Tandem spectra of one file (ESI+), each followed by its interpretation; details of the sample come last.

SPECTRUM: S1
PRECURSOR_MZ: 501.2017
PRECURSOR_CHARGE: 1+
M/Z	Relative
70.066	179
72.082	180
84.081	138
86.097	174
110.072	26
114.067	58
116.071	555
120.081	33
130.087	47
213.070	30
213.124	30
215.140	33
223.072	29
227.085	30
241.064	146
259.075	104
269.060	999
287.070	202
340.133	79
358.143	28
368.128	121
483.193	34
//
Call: Low-mass fragments fit 116.071 C5H10NO2+, 114.067 C4H8N3O+, 86.097 C5H12N+, 84.081 C5H10N+, 72.082 C4H10N+, 70.066 C4H8N+. Candidate ion formulas, none certain: C21H33N4O8S+ 0.16. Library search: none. RT = 581 s

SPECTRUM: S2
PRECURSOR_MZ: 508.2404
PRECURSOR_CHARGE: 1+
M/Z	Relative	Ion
70.066	80	C4H8N+
72.082	100	C4H10N+
84.081	57	C5H10N+
86.097	369	C5H12N+
87.056	243	C3H7N2O+
88.040	67	C3H6NO2+
116.071	50	C5H10NO2+
120.081	291	C8H10N+
141.103	43	C7H13N2O+
166.087	133	C9H12NO2+
183.113	90	C9H15N2O2+
200.071	97	C12H10NO2+
201.124	999	C9H17N2O3+
221.092	135	C11H13N2O3+
223.060	97	C11H11O5+
229.119	287	C10H17N2O4+
230.078	55	C8H12N3O5+
234.124	63	C12H16N3O2+
245.093	54	C13H13N2O3+
246.076	234	C13H12NO4+
263.103	166	C13H15N2O4+
280.130	68	C13H18N3O4+
//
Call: Likely formula C23H33N5O8 ([M+H]+, ion C23H34N5O8+). Confidence 0.77. RT = 573 s.
Structure candidates for C23H33N5O8 [M+H]+, most likely first: CC(C)C(NC(=O)C(N)CCC(=O)O)C(=O)NC(CC(N)=O)C(=O)NC(Cc1ccccc1)C(=O)O, p=0.20; something else, p=0.80

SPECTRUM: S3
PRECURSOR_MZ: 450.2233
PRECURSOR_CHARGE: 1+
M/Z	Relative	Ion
70.066	157	C4H8N+
72.082	114	C4H10N+
84.045	25
84.081	88	C5H10N+
86.097	258	C5H12N+
102.056	28
110.072	43	C5H8N3+
114.067	31
116.071	59	C5H10NO2+
120.081	107	C8H10N+
124.112	29
129.103	84	C6H13N2O+
130.087	29
142.123	999	C8H16NO+
150.058	23
156.077	22
157.097	26
166.087	47	C9H12NO2+
201.124	56	C9H17N2O3+
//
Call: Tentative composition C20H33N3NaO7+. This ion alone may not settle the call. Confidence 0.82. RT = 546 s

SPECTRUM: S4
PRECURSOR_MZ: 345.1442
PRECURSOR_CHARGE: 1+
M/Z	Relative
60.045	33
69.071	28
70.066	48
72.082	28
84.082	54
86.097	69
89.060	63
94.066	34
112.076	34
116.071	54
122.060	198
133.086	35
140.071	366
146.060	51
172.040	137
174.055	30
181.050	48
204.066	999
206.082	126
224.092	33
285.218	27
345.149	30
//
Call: Low-mass fragments fit 116.071 C5H10NO2+, 89.060 C4H9O2+, 86.097 C5H12N+, 84.082 C5H10N+. Candidate ion formulas, none certain: C18H21N2O5+ 0.35. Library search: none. RT = 581 s

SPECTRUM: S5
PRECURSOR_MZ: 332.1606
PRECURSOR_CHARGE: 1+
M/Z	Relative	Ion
60.045	40
70.066	241	C4H8N+
72.082	33
84.082	71	C5H10N+
86.097	264	C5H12N+
87.056	54	C3H7N2O+
100.076	99	C5H10NO+
110.072	23
116.071	27
120.081	75	C8H10N+
128.107	51	C7H14NO+
132.081	73	C9H10N+
132.102	29
173.129	999	C8H17N2O2+ loss of C9H5NO2
182.094	24
188.071	110	C11H10NO2+ loss of C6H12N2O2
201.123	45	C9H17N2O3+ loss of C8H5NO
201.139	62	C13H17N2+ loss of C4H5NO4
205.098	35
229.134	22
235.108	37
269.081	21
//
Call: Tentative composition C17H22N3O4+. Confidence 0.63. RT = 537 s

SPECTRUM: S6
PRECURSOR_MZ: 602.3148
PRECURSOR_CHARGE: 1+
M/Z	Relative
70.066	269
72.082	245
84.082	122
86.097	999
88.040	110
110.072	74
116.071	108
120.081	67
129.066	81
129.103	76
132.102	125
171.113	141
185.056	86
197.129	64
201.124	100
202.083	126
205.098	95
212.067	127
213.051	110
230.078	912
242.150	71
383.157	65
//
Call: Low-mass fragments fit 129.066 C5H9N2O2+, 120.081 C8H10N+, 116.071 C5H10NO2+, 110.072 C5H8N3+, 88.040 C3H6NO2+, 86.097 C5H12N+, 84.082 C5H10N+, 72.082 C4H10N+, 70.066 C4H8N+. Formula: undetermined. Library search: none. RT = 555 s

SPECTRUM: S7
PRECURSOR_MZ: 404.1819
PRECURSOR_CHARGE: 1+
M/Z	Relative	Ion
70.066	117	C4H8N+
72.082	637	C4H10N+
84.082	127	C5H10N+
86.061	87	C4H8NO+
86.097	169	C5H12N+
104.071	101	C4H10NO2+
110.072	82	C5H8N3+
116.071	77	C5H10NO2+
126.092	122	C7H12NO+
154.087	999	C8H12NO2+
156.139	75	C9H18NO+
159.092	92	C10H11N2+
171.150	421	C9H19N2O+
172.097	448	C8H14NO3+
172.153	128
188.071	499	C11H10NO2+
189.075	143
190.054	90
205.098	140	C11H13N2O2+ loss of C9H13NO4
218.139	220	C10H20NO4+ loss of C10H6N2O2
219.033	90
340.167	85	C19H22N3O3+ loss of CH2O2 + H2O
//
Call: Likely formula C20H25N3O6 ([M+H]+, ion C20H26N3O6+). Confidence 0.75. RT = 557 s.
Structure candidates for C20H25N3O6 [M+H]+, most likely first: CC(C)C(NC(=O)CCC(=O)O)C(=O)NC(Cc1c[nH]c2ccccc12)C(=O)O (in silico), p=0.13; something else, p=0.87

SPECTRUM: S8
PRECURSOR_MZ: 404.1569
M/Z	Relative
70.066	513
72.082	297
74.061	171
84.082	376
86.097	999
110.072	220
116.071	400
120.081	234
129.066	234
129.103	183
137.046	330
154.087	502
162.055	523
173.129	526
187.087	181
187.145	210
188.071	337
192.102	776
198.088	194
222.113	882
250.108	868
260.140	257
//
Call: Low-mass fragments fit 129.066 C5H9N2O2+, 120.081 C8H10N+, 116.071 C5H10NO2+, 86.097 C5H12N+, 84.082 C5H10N+, 74.061 C3H8NO+, 72.082 C4H10N+, 70.066 C4H8N+. Candidate ion formulas, none certain: C18H22N5O6+ 0.31. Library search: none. RT = 544 s

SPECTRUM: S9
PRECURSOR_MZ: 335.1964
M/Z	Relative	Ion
70.066	58	C4H8N+
72.082	35
84.045	33
84.081	72	C5H10N+
86.097	202	C5H12N+
116.071	37
119.073	28
120.081	145	C8H10N+
130.050	26
142.123	319	C8H16NO+ loss of C10H11NO3
143.118	470	C7H15N2O+ loss of C11H12O3
146.060	26
159.092	66	C10H11N2+ loss of C8H16O4
166.086	158	C9H12NO2+ loss of C9H15NO2
170.060	39
171.113	57	C8H15N2O2+ loss of C10H12O2
188.071	230	C11H10NO2+ loss of C7H17NO2
189.074	199
190.123	999	C12H16NO+ loss of C6H11NO3
205.098	29
221.092	43	C11H13N2O3+ loss of C7H14O
335.197	96	C18H27N2O4+ precursor
//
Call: Tentative composition C18H27N2O4+. Confidence 0.57. RT = 566 s

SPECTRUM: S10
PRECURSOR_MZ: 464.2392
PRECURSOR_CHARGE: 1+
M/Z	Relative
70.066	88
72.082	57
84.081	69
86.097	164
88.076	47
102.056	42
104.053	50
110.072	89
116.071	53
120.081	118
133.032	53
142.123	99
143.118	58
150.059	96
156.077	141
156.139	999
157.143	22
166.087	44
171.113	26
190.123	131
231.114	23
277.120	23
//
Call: Low-mass fragments fit 156.077 C6H10N3O2+, 120.081 C8H10N+, 116.071 C5H10NO2+, 110.072 C5H8N3+, 86.097 C5H12N+, 84.081 C5H10N+, 72.082 C4H10N+, 70.066 C4H8N+. Formula: undetermined. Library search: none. RT = 561 s

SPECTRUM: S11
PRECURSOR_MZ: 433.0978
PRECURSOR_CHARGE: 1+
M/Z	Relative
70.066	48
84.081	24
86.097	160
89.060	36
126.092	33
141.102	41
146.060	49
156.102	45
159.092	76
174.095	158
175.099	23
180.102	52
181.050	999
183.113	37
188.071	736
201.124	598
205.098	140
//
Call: Low-mass fragments fit 159.092 C10H11N2+, 86.097 C5H12N+. Candidate ion formulas, none certain: C22H17N4O4S+ 0.10. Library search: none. RT = 580 s

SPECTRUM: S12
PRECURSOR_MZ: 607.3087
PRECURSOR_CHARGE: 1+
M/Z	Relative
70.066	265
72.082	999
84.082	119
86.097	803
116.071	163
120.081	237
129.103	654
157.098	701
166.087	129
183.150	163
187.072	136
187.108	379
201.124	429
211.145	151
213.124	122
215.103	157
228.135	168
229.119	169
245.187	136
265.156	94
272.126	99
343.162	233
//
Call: Low-mass fragments fit 120.081 C8H10N+, 116.071 C5H10NO2+, 86.097 C5H12N+, 84.082 C5H10N+, 72.082 C4H10N+, 70.066 C4H8N+. Candidate ion formulas, none certain: C27H47N2O13+ 0.18. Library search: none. RT = 567 s

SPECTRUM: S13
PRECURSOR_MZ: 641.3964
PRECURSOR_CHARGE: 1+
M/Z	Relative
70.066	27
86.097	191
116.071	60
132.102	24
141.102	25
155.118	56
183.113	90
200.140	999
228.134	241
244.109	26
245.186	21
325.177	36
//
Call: Low-mass fragments fit 116.071 C5H10NO2+, 86.097 C5H12N+. Formula: undetermined. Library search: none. RT = 539 s

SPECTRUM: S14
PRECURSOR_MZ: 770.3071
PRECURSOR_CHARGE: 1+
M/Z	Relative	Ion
70.066	82	C4H8N+
86.097	160	C5H12N+
116.071	54	C5H10NO2+
140.071	63	C7H10NO2+
164.071	48	C9H10NO2+
166.087	220	C9H12NO2+
201.124	50	C9H17N2O3+
287.140	77	C16H19N2O3+
297.124	71	C17H17N2O3+
305.150	90	C16H21N2O4+
311.140	172	C18H19N2O3+
312.148	53	C16H18N5O2+
313.119	83	C17H17N2O4+
325.118	52
337.119	999
338.127	311
339.134	71
369.145	162
370.152	51
452.219	244
476.183	54
478.199	201
//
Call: Tentatively Riboflavin, Cc1cc2nc3c(=O)[nH]c(=O)nc-3n(CC(O)C(O)C(O)CO)c2cc1C or a related isomer (C17H20N4O6, [2M+NH4]+). This ion alone may not settle the call. Confidence 0.65. RT = 581 s

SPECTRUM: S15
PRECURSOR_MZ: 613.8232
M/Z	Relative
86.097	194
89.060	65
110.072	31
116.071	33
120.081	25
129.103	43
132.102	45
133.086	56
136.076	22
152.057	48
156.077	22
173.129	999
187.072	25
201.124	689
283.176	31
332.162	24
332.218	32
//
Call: Low-mass fragments fit 89.060 C4H9O2+, 86.097 C5H12N+. Formula: undetermined. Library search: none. RT = 538 s

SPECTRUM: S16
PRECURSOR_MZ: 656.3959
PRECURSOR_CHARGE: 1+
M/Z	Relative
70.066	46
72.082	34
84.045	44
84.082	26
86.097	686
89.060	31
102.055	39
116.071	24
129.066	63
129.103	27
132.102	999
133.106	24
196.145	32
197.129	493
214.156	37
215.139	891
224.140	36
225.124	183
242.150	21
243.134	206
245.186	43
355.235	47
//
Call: Low-mass fragments fit 129.066 C5H9N2O2+, 86.097 C5H12N+. Formula: undetermined. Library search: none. RT = 540 s

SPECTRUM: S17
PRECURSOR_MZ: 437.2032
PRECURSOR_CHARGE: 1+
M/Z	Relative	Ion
56.050	75	C3H6N+
58.066	111	C3H8N+
70.066	114	C4H8N+
72.082	886	C4H10N+
74.061	999	C3H8NO+
84.082	122	C5H10N+
86.097	837	C5H12N+
120.081	407	C8H10N+
143.118	959	C7H15N2O+
166.087	927	C9H12NO2+
171.113	567	C8H15N2O2+
173.056	87	C6H9N2O4+
187.145	189	C9H19N2O2+
203.119	95	C12H15N2O+
221.129	159	C12H17N2O2+
226.155	82	C11H20N3O2+
249.124	255	C13H17N2O3+ loss of C7H12N2O4
256.109	78	C14H14N3O2+ loss of C6H15NO5
267.135	455	C13H19N2O4+ loss of C7H10N2O3
272.161	135	C12H22N3O4+ loss of C8H7NO3
277.119	169	C14H17N2O4+ loss of C6H12N2O3
362.208	81	C19H28N3O4+ loss of CHNO3
//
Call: Tentative composition C20H29N4O7+. This ion alone may not settle the call. Confidence 0.78. RT = 561 s

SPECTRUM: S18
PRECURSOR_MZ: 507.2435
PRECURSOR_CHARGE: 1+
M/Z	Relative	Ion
70.066	999	C4H8N+
72.082	77	C4H10N+
84.081	77	C5H10N+
86.097	291	C5H12N+
89.060	39
102.055	33
104.053	115
110.072	52	C5H8N3+
116.071	122	C5H10NO2+
120.081	99	C8H10N+
129.103	32
136.076	180	C8H10NO+
200.140	39
201.124	257	C9H17N2O3+
217.082	37
229.118	44
245.076	36
263.140	47	C14H19N2O3+
265.087	47	C17H13O3+
279.134	562	C14H19N2O4+
297.113	67	C18H17O4+
323.092	32
//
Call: Likely formula C24H34N4O8 ([M+H]+, ion C24H35N4O8+). Confidence 0.73. RT = 554 s

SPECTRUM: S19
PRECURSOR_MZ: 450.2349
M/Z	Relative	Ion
70.066	164	C4H8N+
72.082	115	C4H10N+
84.081	102	C5H10N+
86.097	999	C5H12N+
89.060	97	C4H9O2+
101.072	44	C4H9N2O+
110.072	50	C5H8N3+
114.067	48	C4H8N3O+
116.071	67	C5H10NO2+
120.081	233	C8H10N+
129.103	119	C6H13N2O+
132.102	56	C6H14NO2+
133.086	48	C6H13O3+
142.123	213	C8H16NO+
166.087	67	C9H12NO2+
172.072	55	C6H10N3O3+
183.113	65	C9H15N2O2+
185.093	56	C8H13N2O3+
211.108	59	C10H15N2O3+
223.108	59	C11H15N2O3+
228.135	78	C10H18N3O3+
302.114	64
//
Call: Tentative composition C19H33N5NaO6+. This ion alone may not settle the call. Confidence 0.58. RT = 538 s

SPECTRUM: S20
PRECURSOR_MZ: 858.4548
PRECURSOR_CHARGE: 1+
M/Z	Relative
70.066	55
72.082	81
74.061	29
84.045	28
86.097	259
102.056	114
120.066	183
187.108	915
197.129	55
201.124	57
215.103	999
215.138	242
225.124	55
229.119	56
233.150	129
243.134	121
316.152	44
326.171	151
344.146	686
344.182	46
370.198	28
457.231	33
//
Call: Low-mass fragments fit 120.066 C4H10NO3+, 102.056 C4H8NO2+, 86.097 C5H12N+, 72.082 C4H10N+, 70.066 C4H8N+. Formula: undetermined. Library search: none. RT = 540 s

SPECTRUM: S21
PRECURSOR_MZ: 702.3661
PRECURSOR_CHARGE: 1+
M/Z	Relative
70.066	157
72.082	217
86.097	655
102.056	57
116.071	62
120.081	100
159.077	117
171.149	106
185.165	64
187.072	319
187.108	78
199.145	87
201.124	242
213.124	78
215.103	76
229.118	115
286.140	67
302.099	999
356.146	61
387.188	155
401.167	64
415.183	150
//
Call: Low-mass fragments fit 159.077 C6H11N2O3+, 120.081 C8H10N+, 116.071 C5H10NO2+, 102.056 C4H8NO2+, 86.097 C5H12N+, 72.082 C4H10N+, 70.066 C4H8N+. Formula: undetermined. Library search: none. RT = 557 s

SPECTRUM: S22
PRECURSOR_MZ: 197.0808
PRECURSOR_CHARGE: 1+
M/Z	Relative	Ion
73.029	317	C3H5O2+ loss of C7H8O2
81.071	29
91.055	29
95.050	36
95.086	47	C7H11+ loss of C3H2O4
97.065	42	C6H9O+ loss of C4H4O3
109.065	31
109.102	35
111.045	42	C6H7O2+ loss of C4H6O2
119.086	38
125.060	345	C7H9O2+ loss of C3H4O2
133.102	54
137.060	58	C8H9O2+ loss of C2H4O2
137.096	95
139.076	54	C8H11O2+ loss of C2H2O2
141.055	29
151.039	999	C8H7O3+ loss of C2H6O
151.075	74	C9H11O2+ loss of CH2O2
161.096	33
179.071	435	C10H11O3+ loss of H2O
179.106	60
197.081	128	C10H13O4+ precursor
//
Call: Tentatively beta-Hydroxypropiovanillone, COc1cc(C(=O)CCO)ccc1O or a related isomer (C10H12O4, [M+H]+). Likely class: Organooxygen compounds. Confidence 0.52. RT = 581 s.
Structure candidates for C10H12O4 [M+H]+, most likely first: beta-Hydroxypropiovanillone, COc1cc(C(=O)CCO)ccc1O, p=0.45; 3-hydroxy-1-(3-hydroxy-4-methoxyphenyl)propan-1-one, COc1ccc(C(=O)CCO)cc1O, p=0.03; something else, p=0.52

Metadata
Organism: Mus musculus
Instrument: Q-Exactive
Study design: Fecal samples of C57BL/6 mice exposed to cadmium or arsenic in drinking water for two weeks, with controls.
Sample metadata: strain: C57BL/6; time: 2 weeks exposure; method: nanoLC Q-Exactive positive DDA; material: feces; medium: drinking water
Project: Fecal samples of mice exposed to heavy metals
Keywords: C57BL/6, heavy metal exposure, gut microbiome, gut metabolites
